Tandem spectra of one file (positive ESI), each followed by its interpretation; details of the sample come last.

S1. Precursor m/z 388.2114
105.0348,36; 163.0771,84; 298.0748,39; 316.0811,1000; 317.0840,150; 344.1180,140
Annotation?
Ion formula probably C22H30NO5+. A better scan would help confirm this. Much of the strong signal is not assigned to this ion. RT 3.3 min.

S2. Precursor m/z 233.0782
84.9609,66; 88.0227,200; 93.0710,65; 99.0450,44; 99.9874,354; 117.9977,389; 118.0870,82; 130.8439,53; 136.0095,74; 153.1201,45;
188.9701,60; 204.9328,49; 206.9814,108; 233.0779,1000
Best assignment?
The ion is C11H14NaO4+. Another ion of the same compound would help confirm this. Much of the strong signal is not assigned to this ion. RT 3.3 min.

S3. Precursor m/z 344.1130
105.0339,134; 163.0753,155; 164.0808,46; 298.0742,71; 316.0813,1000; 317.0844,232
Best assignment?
C18H18NO6+; most likely C18H17NO6 as [M+H]+. No structure assigned. Estimated probability 0.76. RT 3.3 min.
Peaks: 316.0813 = C16H14NO6+ (loss of C2H4) | 163.0753 = C10H11O2+ | 105.0339 = C7H5O+

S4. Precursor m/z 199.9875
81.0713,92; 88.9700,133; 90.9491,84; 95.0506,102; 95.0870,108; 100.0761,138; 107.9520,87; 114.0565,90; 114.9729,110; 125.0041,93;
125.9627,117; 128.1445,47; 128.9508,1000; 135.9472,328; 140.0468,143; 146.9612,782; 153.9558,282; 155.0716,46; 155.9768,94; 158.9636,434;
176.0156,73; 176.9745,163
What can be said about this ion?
Reads as inorganic or metal-containing ion. Estimated probability 0.80. RT 3.3 min.

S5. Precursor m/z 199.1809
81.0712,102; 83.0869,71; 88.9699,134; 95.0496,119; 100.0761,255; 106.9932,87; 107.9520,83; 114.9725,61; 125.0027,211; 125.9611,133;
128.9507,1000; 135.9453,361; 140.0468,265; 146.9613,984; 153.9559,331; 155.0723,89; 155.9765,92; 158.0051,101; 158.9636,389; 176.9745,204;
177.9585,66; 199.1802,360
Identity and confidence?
Ion formula probably C11H23N2O+. The call may need more than this one scan. Much of the strong signal is not assigned to this ion. RT 3.3 min.

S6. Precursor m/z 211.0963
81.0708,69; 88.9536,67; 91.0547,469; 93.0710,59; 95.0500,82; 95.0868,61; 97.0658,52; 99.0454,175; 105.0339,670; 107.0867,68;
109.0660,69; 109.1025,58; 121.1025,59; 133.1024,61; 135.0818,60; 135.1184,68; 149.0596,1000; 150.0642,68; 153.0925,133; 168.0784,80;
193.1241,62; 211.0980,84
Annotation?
[M+H]+ of C11H14O4; best candidate, uncertain: 2-(2-Hydroxyethoxy)ethyl benzoate, O=C(OCCOCCO)c1ccccc1. Likely class: Benzene and substituted derivatives. A better scan would help confirm this. Estimated probability 0.51. RT 3.3 min.
Peaks: 211.0980 = precursor | 149.0596 = C9H9O2+ (loss of C2H6O2) | 133.1024 = C10H13+ (loss of CH2O4) | 109.0660 = C7H9O+ | 107.0867 = C8H11+ | 105.0339 = C7H5O+ | 97.0658 = C6H9O+ | 95.0500 = C6H7O+ | 93.0710 = C7H9+ | 91.0547 = C7H7+ | 81.0708 = C6H9+
Ranked candidates for C11H14O4 [M+H]+: 2-(2-Hydroxyethoxy)ethyl benzoate, O=C(OCCOCCO)c1ccccc1: 51% | none of these: 49%

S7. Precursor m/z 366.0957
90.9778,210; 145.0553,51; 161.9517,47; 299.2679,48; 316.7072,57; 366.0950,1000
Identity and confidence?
Ion formula probably C18H17NNaO6+. Another ion of the same compound would help confirm this. RT 3.4 min.

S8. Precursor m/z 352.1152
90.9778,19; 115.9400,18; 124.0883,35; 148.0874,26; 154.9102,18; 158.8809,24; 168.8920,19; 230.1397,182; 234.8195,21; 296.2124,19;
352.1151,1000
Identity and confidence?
The ion is C18H19NNaO5+. Another ion of the same compound would help confirm this. RT 3.5 min.

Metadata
Instrument: Orbitrap (Q-Exactive)
Preparation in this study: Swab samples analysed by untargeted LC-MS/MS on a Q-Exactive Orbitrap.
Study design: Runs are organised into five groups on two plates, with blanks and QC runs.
Run type: pooled QC
